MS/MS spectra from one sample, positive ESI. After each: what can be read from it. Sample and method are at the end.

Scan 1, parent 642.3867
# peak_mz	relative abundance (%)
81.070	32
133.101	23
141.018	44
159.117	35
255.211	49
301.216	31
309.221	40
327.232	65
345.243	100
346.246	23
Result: Low-mass fragments fit 159.117 C12H15+, 133.101 C10H13+, 81.070 C6H9+. Ranked ion formulas (unconfirmed): C33H56NO11+ 0.38. It comes off at 3.2 min.

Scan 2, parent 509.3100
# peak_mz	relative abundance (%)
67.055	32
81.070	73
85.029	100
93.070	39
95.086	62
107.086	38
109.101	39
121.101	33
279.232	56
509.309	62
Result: Tentative composition C28H45O8+. It comes off at 3.2 min.
Peak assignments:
67.055 C5H7+
81.070 C6H9+
85.029 C4H5O2+
93.070 C7H9+
95.086 C7H11+
107.086 C8H11+
109.101 C8H13+
121.101 C9H13+
279.232 C18H31O2+
509.309 precursor

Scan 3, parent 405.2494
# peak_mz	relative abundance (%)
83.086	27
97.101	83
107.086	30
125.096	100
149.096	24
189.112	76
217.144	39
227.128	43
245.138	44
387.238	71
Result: Tentative composition C20H37O8+. It comes off at 3.0 min.
Peak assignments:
83.086 C6H11+
97.101 C7H13+
107.086 C8H11+
125.096 C8H13O+
149.096 C10H13O+
189.112 C9H17O4+
217.144 C11H21O4+
227.128 C12H19O4+
245.138 C12H21O5+
387.238 C20H35O7+ (loss of H2O)

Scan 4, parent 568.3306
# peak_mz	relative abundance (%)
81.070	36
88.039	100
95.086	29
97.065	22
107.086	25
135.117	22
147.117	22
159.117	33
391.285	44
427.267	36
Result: Ranked ion formulas (unconfirmed): C30H50NO7S+ 0.53. Top candidate: [M+H]+ of C30H49NO7S. Assuming C30H50NO7S+: main product ions: 427.267 C27H39O2S+, 391.285 C24H39O4+, 159.117 C12H15+, 147.117 C11H15+, 135.117 C10H15+, 107.086 C8H11+, 97.065 C6H9O+, 95.086 C7H11+, 88.039 C3H6NO2+, 81.070 C6H9+. It comes off at 3.1 min.

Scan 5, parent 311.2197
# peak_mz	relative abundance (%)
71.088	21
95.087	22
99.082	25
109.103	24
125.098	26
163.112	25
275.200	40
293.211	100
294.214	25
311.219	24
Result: The ion is C18H31O4+. This scan alone may not settle the call. Some main peaks are unassigned, so the spectrum may be mixed. It comes off at 3.1 min.

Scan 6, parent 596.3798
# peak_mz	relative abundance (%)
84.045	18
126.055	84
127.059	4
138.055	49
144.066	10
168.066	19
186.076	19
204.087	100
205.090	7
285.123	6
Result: [M+H]+ of C32H53NO9; a weak lead is CC(=O)NC1C(OC2CC3C4CCC(C(C)CCC(=O)O)C4(C)CCC3C3(C)CCC(O)CC23)OC(CO)C(O)C1O or something close to it. It comes off at 3.2 min.
Peak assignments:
84.045 C4H6NO+
126.055 C6H8NO2+
138.055 C7H8NO2+
144.066 C6H10NO3+
168.066 C8H10NO3+
186.076 C8H12NO4+
204.087 C8H14NO5+
Chance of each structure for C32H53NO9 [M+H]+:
CC(=O)NC1C(OC2CC3C4CCC(C(C)CCC(=O)O)C4(C)CCC3C3(C)CCC(O)CC23)OC(CO)C(O)C1O 0.11
CC(=O)NC1C(OC2CCC3(C)C(C2)CC(O)C2C3CCC3(C)C(C(C)CCC(=O)O)CCC23)OC(CO)C(O)C1O 0.08
CC(=O)NC1C(OC2CC3CC(O)CCC3(C)C3CCC4(C)C(C(C)CCC(=O)O)CCC4C23)OC(CO)C(O)C1O 0.05
CC(=O)NC1C(OC2CCC3(C)C(CCC4C3CC(O)C3(C)C(C(C)CCC(=O)O)CCC43)C2)OC(CO)C(O)C1O 0.05
CC(=O)NC1C(OC2CCC3(C)C(C2)C(O)CC2C4CCC(C(C)CCC(=O)O)C4(C)CCC23)OC(CO)C(O)C1O 0.04
other 0.67

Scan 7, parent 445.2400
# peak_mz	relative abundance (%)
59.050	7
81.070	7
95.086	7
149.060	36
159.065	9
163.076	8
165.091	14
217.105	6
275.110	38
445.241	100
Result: Ion C20H38NaO9+, likely [M+Na]+ of C20H38O9; structure open. Another ion of the same compound would help confirm this. It comes off at 3.2 min.
Peak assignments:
59.050 C3H7O+
81.070 C6H9+
95.086 C7H11+
149.060 C9H9O2+
159.065 C7H11O4+
163.076 C10H11O2+
165.091 C10H13O2+
217.105 C8H18NaO5+
275.110 C10H20NaO7+
445.241 precursor

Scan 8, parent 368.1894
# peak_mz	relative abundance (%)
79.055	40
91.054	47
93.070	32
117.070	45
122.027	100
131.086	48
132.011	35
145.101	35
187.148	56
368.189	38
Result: Ion C19H30NO4S+, likely [M+H]+ of C19H29NO4S; structure open. It comes off at 3.1 min.
Peak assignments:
79.055 C6H7+
91.054 C7H7+
93.070 C7H9+
117.070 C9H9+
122.027 C3H8NO2S+
131.086 C10H11+
132.011 C4H6NO2S+
145.101 C11H13+
187.148 C14H19+
368.189 precursor

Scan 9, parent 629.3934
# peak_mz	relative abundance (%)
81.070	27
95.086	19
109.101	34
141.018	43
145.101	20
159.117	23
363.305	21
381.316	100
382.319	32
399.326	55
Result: Ion C33H57O11+, likely [M+H]+ of C33H56O11; structure open. Class: Steroids and steroid derivatives. It comes off at 3.1 min.
Peak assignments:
81.070 C6H9+
95.086 C7H11+
109.101 C8H13+
141.018 C6H5O4+
145.101 C11H13+
159.117 C12H15+
399.326 C27H43O2+

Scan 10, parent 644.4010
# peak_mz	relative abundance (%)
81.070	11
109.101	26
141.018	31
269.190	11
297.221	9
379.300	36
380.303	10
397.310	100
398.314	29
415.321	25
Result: Ion C33H58NO11+, likely [M+NH4]+ of C33H54O11; structure open. It comes off at 3.0 min.

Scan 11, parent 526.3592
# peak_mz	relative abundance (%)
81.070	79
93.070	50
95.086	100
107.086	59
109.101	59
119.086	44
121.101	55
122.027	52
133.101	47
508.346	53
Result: Ion C29H52NO5S+, likely [M+H]+ of C29H51NO5S; structure open. Class: Steroids and steroid derivatives. This scan alone may not settle the call. It comes off at 3.2 min.
Peak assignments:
81.070 C6H9+
93.070 C7H9+
95.086 C7H11+
107.086 C8H11+
109.101 C8H13+
119.086 C9H11+
121.101 C9H13+
122.027 C3H8NO2S+
133.101 C10H13+
508.346 C29H50NO4S+ (loss of H2O)

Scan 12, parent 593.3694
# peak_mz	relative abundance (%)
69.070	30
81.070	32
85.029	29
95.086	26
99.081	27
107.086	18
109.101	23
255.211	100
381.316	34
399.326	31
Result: Tentative composition C33H53O9+. The call may need more than this one scan. It comes off at 3.2 min.
Peak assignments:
69.070 C5H9+
81.070 C6H9+
85.029 C4H5O2+
95.086 C7H11+
99.081 C6H11O+
107.086 C8H11+
109.101 C8H13+
255.211 C19H27+
381.316 C27H41O+
399.326 C27H43O2+

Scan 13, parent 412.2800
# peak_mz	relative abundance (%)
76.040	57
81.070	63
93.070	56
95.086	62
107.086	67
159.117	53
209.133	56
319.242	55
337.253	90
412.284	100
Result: Tentative composition C24H39NNaO3+. Another ion of the same compound would help confirm this. It comes off at 3.0 min.
Peak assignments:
76.040 C2H6NO2+
81.070 C6H9+
93.070 C7H9+
95.086 C7H11+
107.086 C8H11+
159.117 C12H15+
209.133 C16H17+
319.242 C24H31+ (loss of H8NNaO3)
412.284 precursor

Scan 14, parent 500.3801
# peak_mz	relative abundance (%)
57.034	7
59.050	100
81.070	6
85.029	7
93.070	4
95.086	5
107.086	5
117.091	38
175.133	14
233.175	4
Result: Tentatively PPG (8), CC(O)COC(C)COC(C)COC(C)COC(C)COC(C)COC(C)COC(C)CO (C24H50O9, [M+NH4]+). Class: Organooxygen compounds. It comes off at 3.1 min.
Peak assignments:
57.034 C3H5O+
59.050 C3H7O+
81.070 C6H9+
85.029 C4H5O2+
95.086 C7H11+
107.086 C8H11+
117.091 C6H13O2+
175.133 C9H19O3+
233.175 C12H25O4+
Chance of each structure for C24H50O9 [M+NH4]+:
PPG (8), CC(O)COC(C)COC(C)COC(C)COC(C)COC(C)COC(C)COC(C)CO 0.68
CC(O)COC(C)COC(C)COC(C)COCC(C)OCC(C)OCC(C)OCC(C)O 0.06
other 0.26

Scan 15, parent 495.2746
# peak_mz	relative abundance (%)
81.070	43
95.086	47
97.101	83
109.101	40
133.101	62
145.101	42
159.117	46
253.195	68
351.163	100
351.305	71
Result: Low-mass fragments fit 159.117 C12H15+, 145.101 C11H13+, 133.101 C10H13+, 109.101 C8H13+, 97.101 C7H13+, 95.086 C7H11+, 81.070 C6H9+. It comes off at 3.1 min.

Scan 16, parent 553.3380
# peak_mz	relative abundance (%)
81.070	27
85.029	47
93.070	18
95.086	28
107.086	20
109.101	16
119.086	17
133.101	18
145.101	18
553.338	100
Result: Tentative composition C30H49O9+. It comes off at 3.1 min.
Peak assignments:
81.070 C6H9+
85.029 C4H5O2+
93.070 C7H9+
95.086 C7H11+
107.086 C8H11+
109.101 C8H13+
119.086 C9H11+
133.101 C10H13+
145.101 C11H13+
553.338 precursor

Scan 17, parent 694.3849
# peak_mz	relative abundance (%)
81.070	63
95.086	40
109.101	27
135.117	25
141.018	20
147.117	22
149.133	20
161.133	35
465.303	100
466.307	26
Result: Low-mass fragments fit 161.133 C12H17+, 149.133 C11H17+, 147.117 C11H15+, 135.117 C10H15+, 109.101 C8H13+, 95.086 C7H11+, 81.070 C6H9+. It comes off at 3.2 min.

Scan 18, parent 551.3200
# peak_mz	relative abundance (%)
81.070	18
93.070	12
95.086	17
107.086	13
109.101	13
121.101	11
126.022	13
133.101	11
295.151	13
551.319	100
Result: Low-mass fragments fit 133.101 C10H13+, 121.101 C9H13+, 109.101 C8H13+, 107.086 C8H11+, 95.086 C7H11+, 93.070 C7H9+, 81.070 C6H9+. It comes off at 3.2 min.

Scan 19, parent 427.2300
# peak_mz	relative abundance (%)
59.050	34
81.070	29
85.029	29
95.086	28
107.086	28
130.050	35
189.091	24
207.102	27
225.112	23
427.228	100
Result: Tentative composition C20H36NaO8+. This scan alone may not settle the call. It comes off at 3.0 min.
Peak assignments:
59.050 C3H7O+
81.070 C6H9+
85.029 C4H5O2+
95.086 C7H11+
107.086 C8H11+
189.091 C12H13O2+
207.102 C12H15O3+
225.112 C12H17O4+
427.228 precursor

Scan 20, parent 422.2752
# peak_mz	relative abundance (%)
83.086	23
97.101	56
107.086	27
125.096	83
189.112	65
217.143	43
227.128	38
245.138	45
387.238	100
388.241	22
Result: Tentative composition C20H40NO8+. It comes off at 3.0 min.
Peak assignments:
83.086 C6H11+
97.101 C7H13+
107.086 C8H11+
125.096 C8H13O+
189.112 C9H17O4+
217.143 C11H21O4+
227.128 C12H19O4+
245.138 C12H21O5+
387.238 C20H35O7+ (loss of H2O + NH3)

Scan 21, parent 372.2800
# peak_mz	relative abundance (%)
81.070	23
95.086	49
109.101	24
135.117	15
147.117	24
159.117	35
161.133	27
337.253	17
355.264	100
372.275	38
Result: Low-mass fragments fit 161.133 C12H17+, 159.117 C12H15+, 147.117 C11H15+, 135.117 C10H15+, 109.101 C8H13+, 95.086 C7H11+, 81.070 C6H9+. It comes off at 3.2 min.

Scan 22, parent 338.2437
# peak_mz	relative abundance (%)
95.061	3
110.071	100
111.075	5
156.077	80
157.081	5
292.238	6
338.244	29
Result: [M+H]+ of C18H31N3O3; a weak lead is 2-(dodecanoylamino)-3-(1H-imidazol-5-yl)propanoic acid, CCCCCCCCCCCC(=O)NC(Cc1cnc[nH]1)C(=O)O or something close to it. It comes off at 3.1 min.
Peak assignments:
110.071 C5H8N3+
156.077 C6H10N3O2+
292.238 C17H30N3O+ (loss of CH2O2)
338.244 precursor
Chance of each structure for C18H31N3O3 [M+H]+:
2-(dodecanoylamino)-3-(1H-imidazol-5-yl)propanoic acid, CCCCCCCCCCCC(=O)NC(Cc1cnc[nH]1)C(=O)O 0.61
other 0.39

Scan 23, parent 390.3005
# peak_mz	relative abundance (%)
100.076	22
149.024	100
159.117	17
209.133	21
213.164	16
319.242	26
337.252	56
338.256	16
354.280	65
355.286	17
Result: [M+H-H2O]+ of C24H41NO4; a weak lead is CC(CCC(N)=O)C1CCC2C3C(O)CC4CC(O)CCC4(C)C3CC(O)C12C or something close to it. Class: Steroids and steroid derivatives. It comes off at 3.0 min.
Peak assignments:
100.076 C5H10NO+
149.024 C8H5O3+
159.117 C12H15+
209.133 C16H17+
213.164 C16H21+
319.242 C24H31+ (loss of H9NO3)
337.252 C24H33O+ (loss of 2 H2O + NH3)
354.280 C24H36NO+ (loss of 2 H2O)
355.286 C24H37NO+•
Chance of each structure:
CC(CCC(N)=O)C1CCC2C3C(O)CC4CC(O)CCC4(C)C3CC(O)C12C as [M+H-H2O]+ 0.26
CC(CCC(N)=O)C1CCC2=C3CCC4CC(O)CCC4(C)C3CC(O)C21C as [M+H]+ 0.09
CC(CCC(N)=O)C1CCC2C3C(=O)CC4CC(O)CCC4(C)C3CCC12C as [M+H]+ 0.08
other 0.57

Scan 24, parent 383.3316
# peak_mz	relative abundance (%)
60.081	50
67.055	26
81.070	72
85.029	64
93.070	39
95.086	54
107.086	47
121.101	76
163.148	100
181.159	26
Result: Tentative composition C27H43O+. It comes off at 3.2 min.
Peak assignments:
67.055 C5H7+
81.070 C6H9+
93.070 C7H9+
95.086 C7H11+
107.086 C8H11+
121.101 C9H13+
163.148 C12H19+
181.159 C12H21O+

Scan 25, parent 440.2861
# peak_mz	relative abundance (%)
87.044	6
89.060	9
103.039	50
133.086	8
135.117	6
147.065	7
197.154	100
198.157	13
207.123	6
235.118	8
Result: Ion C20H42NO9+, likely [M+NH4]+ of C20H38O9; structure open. It comes off at 3.2 min.
Peak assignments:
87.044 C4H7O2+
89.060 C4H9O2+
103.039 C4H7O3+
133.086 C6H13O3+
135.117 C10H15+
147.065 C6H11O4+
197.154 C12H21O2+
207.123 C9H19O5+
235.118 C10H19O6+

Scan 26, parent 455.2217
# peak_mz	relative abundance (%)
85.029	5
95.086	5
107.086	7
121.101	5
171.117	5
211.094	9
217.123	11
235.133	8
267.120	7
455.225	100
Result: Low-mass fragments fit 171.117 C13H15+, 121.101 C9H13+, 107.086 C8H11+, 95.086 C7H11+, 85.029 C4H5O2+. It comes off at 3.1 min.

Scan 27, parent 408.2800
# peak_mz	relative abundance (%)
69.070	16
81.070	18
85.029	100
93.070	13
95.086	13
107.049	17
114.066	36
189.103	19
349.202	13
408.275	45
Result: Low-mass fragments fit 95.086 C7H11+, 93.070 C7H9+, 85.029 C4H5O2+, 81.070 C6H9+, 69.070 C5H9+. It comes off at 3.1 min.

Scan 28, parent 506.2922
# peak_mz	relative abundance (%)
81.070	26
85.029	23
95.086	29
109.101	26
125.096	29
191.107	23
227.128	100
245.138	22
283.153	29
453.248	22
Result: Ion C24H44NO10+, likely [M+NH4]+ of C24H40O10; structure open. It comes off at 3.2 min.
Peak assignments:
81.070 C6H9+
85.029 C4H5O2+
95.086 C7H11+
109.101 C8H13+
125.096 C8H13O+
191.107 C12H15O2+
227.128 C12H19O4+
245.138 C12H21O5+
283.153 C15H23O5+
453.248 C24H37O8+ (loss of 2 H2O + NH3)

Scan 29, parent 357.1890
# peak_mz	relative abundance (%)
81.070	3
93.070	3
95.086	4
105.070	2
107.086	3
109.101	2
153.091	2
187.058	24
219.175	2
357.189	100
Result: Ion C16H30NaO7+, likely [M+Na]+ of C16H30O7; structure open. It comes off at 3.2 min.
Peak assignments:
81.070 C6H9+
93.070 C7H9+
95.086 C7H11+
105.070 C8H9+
107.086 C8H11+
109.101 C8H13+
153.091 C9H13O2+
187.058 C6H12NaO5+
219.175 C15H23O+
357.189 precursor

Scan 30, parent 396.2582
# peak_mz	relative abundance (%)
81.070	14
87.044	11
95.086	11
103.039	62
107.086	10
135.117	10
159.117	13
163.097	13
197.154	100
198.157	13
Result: Tentative composition C18H38NO8+. This scan alone may not settle the call. It comes off at 3.2 min.
Peak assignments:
81.070 C6H9+
87.044 C4H7O2+
95.086 C7H11+
103.039 C4H7O3+
107.086 C8H11+
135.117 C10H15+
159.117 C12H15+
163.097 C7H15O4+
197.154 C12H21O2+

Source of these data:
Sample origin: Homo sapiens
Instrument: Q Exactive
Time: day 7
Material: feces
Method: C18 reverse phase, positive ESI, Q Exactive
Extract: ethanol-water (9:1)
